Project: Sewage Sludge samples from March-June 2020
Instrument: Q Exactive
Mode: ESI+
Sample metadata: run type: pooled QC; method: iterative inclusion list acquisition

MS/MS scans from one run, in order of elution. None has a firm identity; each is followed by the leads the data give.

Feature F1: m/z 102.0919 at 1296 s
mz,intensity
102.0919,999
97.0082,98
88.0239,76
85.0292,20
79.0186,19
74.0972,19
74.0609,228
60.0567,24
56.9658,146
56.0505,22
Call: Ion formula C5H12NO+; adduct and structure open.

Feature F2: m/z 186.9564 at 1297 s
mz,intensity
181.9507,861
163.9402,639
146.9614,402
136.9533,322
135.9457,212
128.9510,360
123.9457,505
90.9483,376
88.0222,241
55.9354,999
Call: Likely inorganic or metal-containing ion.

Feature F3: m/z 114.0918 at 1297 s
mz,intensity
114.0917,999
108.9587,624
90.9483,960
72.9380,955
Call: Tentative composition C6H12NO+. Much of the strong signal is not assigned to this ion.

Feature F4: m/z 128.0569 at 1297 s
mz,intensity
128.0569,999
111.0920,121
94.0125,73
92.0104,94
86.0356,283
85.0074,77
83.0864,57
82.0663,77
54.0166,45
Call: Tentative composition C3H6N5O+. The call may need more than this one scan.

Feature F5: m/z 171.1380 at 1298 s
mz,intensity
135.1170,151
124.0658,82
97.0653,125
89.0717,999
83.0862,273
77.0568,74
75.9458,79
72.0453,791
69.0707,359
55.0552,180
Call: Likely formula C10H18O2 ([M+H]+, ion C10H19O2+).

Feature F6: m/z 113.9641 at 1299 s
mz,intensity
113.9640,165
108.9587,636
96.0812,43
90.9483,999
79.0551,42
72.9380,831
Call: Likely iron adduct ion: FeC2H4NO+.

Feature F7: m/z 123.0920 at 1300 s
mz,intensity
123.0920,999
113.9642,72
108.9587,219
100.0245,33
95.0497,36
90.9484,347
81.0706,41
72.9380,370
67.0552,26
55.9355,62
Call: Tentative composition C7H11N2+. The call may need more than this one scan.

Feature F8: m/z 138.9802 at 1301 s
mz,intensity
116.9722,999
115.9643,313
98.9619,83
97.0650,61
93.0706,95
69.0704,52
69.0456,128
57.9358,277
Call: Likely inorganic or metal-containing ion.

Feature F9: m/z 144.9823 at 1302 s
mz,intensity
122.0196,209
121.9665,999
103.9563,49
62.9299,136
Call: Likely inorganic or metal-containing ion.

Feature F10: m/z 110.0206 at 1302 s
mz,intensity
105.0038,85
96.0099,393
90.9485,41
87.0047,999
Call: Likely magnesium adduct ion: MgC2H4N3O+.

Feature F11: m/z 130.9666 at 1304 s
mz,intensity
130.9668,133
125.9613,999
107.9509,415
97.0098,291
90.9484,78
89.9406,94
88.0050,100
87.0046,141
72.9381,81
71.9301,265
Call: Likely inorganic or metal-containing ion.

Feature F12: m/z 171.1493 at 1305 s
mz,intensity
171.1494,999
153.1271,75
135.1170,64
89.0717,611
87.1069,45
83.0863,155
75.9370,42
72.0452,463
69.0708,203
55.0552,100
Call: Tentatively 3-Cyclohexyl-1,1-dimethylurea, CN(C)C(=O)NC1CCCCC1 (C9H18N2O, [M+H]+).
Annotated peaks: 171.1494 = precursor; 89.0717 = C3H9N2O+ (loss of C6H10); 83.0863 = C6H11+ (loss of C3H8N2O); 72.0452 = C3H6NO+ (loss of C6H13N); 69.0708 = C5H9+; 55.0552 = C4H7+
Candidates for C9H18N2O [M+H]+, with the chance of each: 3-Cyclohexyl-1,1-dimethylurea, CN(C)C(=O)NC1CCCCC1: 0.61; none of these: 0.39

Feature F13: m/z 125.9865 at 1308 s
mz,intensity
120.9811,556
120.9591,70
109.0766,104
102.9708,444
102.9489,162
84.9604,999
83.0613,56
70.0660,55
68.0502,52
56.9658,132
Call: Likely inorganic or metal-containing ion.

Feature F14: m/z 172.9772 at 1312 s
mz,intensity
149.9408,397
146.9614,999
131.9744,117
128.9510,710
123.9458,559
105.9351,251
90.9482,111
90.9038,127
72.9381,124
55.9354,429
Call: Likely inorganic or metal-containing ion.

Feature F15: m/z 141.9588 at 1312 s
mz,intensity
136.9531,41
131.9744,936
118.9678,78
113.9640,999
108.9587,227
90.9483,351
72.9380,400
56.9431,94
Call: Likely inorganic or metal-containing ion.
